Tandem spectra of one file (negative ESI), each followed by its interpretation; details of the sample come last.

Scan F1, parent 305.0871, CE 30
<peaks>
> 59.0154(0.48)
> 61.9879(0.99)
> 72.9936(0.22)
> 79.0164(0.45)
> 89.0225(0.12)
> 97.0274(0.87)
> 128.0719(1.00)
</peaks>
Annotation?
Tentative composition C12H17O9-. This scan alone may not settle the call. Much of the strong signal is not assigned to this ion. Eluted at 2.4 min.

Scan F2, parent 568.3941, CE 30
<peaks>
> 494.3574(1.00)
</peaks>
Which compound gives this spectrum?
Likely formula C26H56NO6P ([M+CH3COO]-, ion C28H59NO8P-). Likely class: Glycerophospholipids. This scan alone may not settle the call. (p = 0.76). Eluted at 2.4 min.
Fragment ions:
  494.3574 C25H53NO6P-

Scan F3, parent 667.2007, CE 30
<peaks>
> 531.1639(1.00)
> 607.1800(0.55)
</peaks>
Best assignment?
Tentative composition C34H35O14-. (p = 0.57). Eluted at 2.4 min.
Fragment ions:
  531.1639 C30H27O9-
  607.1800 C32H31O12-

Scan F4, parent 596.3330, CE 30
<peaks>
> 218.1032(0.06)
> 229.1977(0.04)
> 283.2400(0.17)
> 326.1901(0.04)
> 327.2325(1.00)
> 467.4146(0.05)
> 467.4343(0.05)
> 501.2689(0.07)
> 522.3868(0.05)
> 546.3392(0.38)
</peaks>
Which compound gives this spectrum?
Tentatively LDGCC 22:6, CCC=CCC=CCC=CCC=CCC=CCC=CCCC(=O)OCC(O)COC(OCC[N+](C)(C)C)C(=O)[O-] or a related isomer (C32H51NO7, [M+Cl]-). (p = 0.51). Eluted at 2.5 min.
Fragment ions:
  218.1032 C9H16NO5-
  229.1977 C17H25-
  283.2400 C21H31-
  327.2325 C22H31O2-

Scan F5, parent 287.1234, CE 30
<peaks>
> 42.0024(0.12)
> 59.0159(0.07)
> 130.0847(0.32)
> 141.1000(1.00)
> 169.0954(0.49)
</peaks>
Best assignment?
Tentative composition C12H19N2O6-. This scan alone may not settle the call. Much of the strong signal is not assigned to this ion. Eluted at 2.5 min.

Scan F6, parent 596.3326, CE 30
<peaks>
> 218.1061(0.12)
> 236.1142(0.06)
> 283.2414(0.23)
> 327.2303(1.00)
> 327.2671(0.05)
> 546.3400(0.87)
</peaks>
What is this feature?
Tentatively LDGCC 22:6, CCC=CCC=CCC=CCC=CCC=CCC=CCCC(=O)OCC(O)COC(OCC[N+](C)(C)C)C(=O)[O-] or a related isomer (C32H51NO7, [M+Cl]-). (p = 0.52). Eluted at 2.5 min.
Fragment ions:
  236.1142 C9H18NO6-
  283.2414 C21H31-
  327.2303 C22H31O2-
  327.2671 C23H35O-

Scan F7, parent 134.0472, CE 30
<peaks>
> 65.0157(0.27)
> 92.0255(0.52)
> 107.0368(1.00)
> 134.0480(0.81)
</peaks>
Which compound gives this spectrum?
Likely Adenine, Nc1nc[nH]c2ncnc1-2 (C5H5N5, [M-H]-). This scan alone may not settle the call. (p = 0.88). Eluted at 2.5 min.
Possible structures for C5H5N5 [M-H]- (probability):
  Adenine, Nc1nc[nH]c2ncnc1-2 (0.88)
  not listed (0.12)
Fragment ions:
  65.0157 C3HN2-
  92.0255 C4H2N3-
  107.0368 C4H3N4-
  134.0480 C5H4N5- precursor

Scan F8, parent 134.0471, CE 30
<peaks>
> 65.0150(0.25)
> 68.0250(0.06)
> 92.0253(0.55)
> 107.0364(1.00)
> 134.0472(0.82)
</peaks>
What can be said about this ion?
Likely Adenine, Nc1nc[nH]c2ncnc1-2 (C5H5N5, [M-H]-). This scan alone may not settle the call. (p = 0.88). Eluted at 2.5 min.
Possible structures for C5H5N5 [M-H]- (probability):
  Adenine, Nc1nc[nH]c2ncnc1-2 (0.88)
  not listed (0.12)
Fragment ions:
  65.0150 C3HN2-
  92.0253 C4H2N3-
  107.0364 C4H3N4-
  134.0472 C5H4N5- precursor

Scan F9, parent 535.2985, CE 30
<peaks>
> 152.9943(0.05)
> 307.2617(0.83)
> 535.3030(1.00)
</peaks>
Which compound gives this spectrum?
A weak lead: LPG 20:2, C26H49O9P, [M-H]-. This scan alone may not settle the call. (p = 0.56). Eluted at 2.5 min.
Fragment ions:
  152.9943 C3H6O5P-
  307.2617 C20H35O2-
  535.3030 C26H48O9P- precursor

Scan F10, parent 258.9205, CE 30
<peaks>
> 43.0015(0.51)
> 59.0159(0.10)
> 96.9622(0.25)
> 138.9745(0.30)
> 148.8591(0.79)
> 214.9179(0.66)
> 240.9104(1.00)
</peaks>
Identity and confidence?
Likely inorganic or metal-containing ion. (p = 0.80). Eluted at 2.6 min.

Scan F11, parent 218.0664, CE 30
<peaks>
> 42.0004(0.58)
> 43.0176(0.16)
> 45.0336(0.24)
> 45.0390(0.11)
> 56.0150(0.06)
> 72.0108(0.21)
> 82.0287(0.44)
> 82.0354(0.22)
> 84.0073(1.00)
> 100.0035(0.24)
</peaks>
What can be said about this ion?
Likely formula C8H13NO6 ([M-H]-, ion C8H12NO6-). Likely class: Carboxylic acids and derivatives. (p = 0.87). Eluted at 2.6 min.
Possible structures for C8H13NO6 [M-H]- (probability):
  CCOC(=O)C(=O)NC(C(=O)O)C(C)O (in silico) (0.19)
  not listed (0.81)
Fragment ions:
  42.0004 CNO-
  43.0176 C2H3O-
  45.0336 C2H5O-
  56.0150 C2H2NO-
  72.0108 C2H2NO2-
  82.0287 C4H4NO-
  84.0073 C3H2NO2-
  100.0035 C3H2NO3-

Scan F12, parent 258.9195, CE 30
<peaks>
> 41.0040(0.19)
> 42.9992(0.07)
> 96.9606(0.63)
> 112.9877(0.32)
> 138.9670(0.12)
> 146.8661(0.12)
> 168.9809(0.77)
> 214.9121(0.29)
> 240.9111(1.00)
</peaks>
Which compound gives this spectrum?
Likely inorganic or metal-containing ion. (p = 0.80). Eluted at 2.6 min.

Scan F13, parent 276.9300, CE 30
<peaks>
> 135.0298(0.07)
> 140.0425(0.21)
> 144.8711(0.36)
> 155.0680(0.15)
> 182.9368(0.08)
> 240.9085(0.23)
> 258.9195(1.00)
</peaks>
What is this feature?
Likely inorganic or metal-containing ion. (p = 0.80). Eluted at 2.7 min.

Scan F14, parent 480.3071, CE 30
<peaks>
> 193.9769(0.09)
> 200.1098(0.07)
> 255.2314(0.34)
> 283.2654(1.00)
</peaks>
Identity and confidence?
Likely the lipid LPE 18:0 (C23H48NO7P, [M-H]-). (p = 0.83). Eluted at 2.7 min.
Fragment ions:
  200.1098 C13H14NO-
  255.2314 C16H31O2-
  283.2654 C18H35O2-

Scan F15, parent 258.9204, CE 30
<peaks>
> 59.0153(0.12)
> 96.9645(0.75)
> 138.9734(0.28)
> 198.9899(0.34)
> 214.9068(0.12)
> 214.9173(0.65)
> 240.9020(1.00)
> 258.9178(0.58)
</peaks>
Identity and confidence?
Likely inorganic or metal-containing ion. This scan alone may not settle the call. (p = 0.78). Eluted at 2.7 min.

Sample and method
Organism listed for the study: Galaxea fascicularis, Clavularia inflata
Mass spectrometer: ABI Sciex 6600 TripleTOF
Preparation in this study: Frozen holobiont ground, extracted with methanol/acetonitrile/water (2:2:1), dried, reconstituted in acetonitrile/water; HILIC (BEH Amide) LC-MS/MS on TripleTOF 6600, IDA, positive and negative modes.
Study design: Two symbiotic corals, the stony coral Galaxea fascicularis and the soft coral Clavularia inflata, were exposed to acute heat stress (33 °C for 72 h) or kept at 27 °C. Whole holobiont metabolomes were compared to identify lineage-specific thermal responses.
Time: 72 h
Material: whole coral holobiont
Method: HILIC, negative mode
Treatment: heat stress (33 °C)
Data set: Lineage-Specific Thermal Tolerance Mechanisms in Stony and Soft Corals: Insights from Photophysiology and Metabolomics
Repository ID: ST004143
